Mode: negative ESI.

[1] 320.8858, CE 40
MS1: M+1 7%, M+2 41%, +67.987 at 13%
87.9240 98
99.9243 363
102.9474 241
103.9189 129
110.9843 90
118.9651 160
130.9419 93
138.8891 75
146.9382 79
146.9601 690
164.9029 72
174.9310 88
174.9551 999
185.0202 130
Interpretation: Likely inorganic or metal-containing ion. Retention 1.4 min.

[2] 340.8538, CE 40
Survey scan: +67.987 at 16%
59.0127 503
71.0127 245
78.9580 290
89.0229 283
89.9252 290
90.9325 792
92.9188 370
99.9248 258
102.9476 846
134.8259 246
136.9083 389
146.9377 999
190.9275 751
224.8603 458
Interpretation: Likely inorganic or metal-containing ion. Retention 1.4 min.

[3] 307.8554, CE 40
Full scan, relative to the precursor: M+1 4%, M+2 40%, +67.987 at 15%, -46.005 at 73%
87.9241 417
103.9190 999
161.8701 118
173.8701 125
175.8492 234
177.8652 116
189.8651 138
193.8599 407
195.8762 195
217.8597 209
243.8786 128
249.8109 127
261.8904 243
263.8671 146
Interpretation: Likely inorganic or metal-containing ion. Retention 1.4 min.

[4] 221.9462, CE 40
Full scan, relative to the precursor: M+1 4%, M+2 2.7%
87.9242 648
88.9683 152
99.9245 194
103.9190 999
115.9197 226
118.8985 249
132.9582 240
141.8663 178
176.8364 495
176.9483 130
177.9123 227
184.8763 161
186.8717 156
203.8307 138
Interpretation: Likely inorganic or metal-containing ion. Retention 1.4 min.

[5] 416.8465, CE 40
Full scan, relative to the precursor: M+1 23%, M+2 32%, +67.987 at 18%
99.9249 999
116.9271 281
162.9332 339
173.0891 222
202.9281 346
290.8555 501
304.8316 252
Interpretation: Likely inorganic or metal-containing ion. Retention 1.4 min.

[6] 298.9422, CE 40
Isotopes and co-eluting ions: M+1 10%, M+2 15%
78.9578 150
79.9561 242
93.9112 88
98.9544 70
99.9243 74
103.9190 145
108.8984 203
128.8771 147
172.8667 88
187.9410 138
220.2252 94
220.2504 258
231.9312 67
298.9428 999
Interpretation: Likely inorganic or metal-containing ion. Retention 1.4 min.

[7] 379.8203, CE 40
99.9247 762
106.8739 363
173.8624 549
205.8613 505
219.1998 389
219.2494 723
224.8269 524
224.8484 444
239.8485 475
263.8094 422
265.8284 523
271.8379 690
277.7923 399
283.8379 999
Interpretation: Likely inorganic or metal-containing ion. The spectrum may be mixed. Retention 1.4 min.

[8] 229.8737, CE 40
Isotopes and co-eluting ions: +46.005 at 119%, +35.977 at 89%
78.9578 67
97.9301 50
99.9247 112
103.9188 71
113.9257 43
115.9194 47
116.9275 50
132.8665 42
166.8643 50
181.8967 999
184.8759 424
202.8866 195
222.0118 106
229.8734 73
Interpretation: Likely inorganic or metal-containing ion. Retention 1.4 min.

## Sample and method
Source: Edwardsiella tarda
MS platform: Agilent 6470A
Run details: medium: M9 minimal medium; material: Bacterial cells; time: 5 h; treatment: control (no arginine); strain: ATCC 15947; chromatography: Normal phase; Agilent ZORBAX Eclipse Plus C18 (100 x 2.1 mm, 3.5 µm)
Title: Impact of Exogenous Arginine Addition on the Bacterial Metabolome
Accession: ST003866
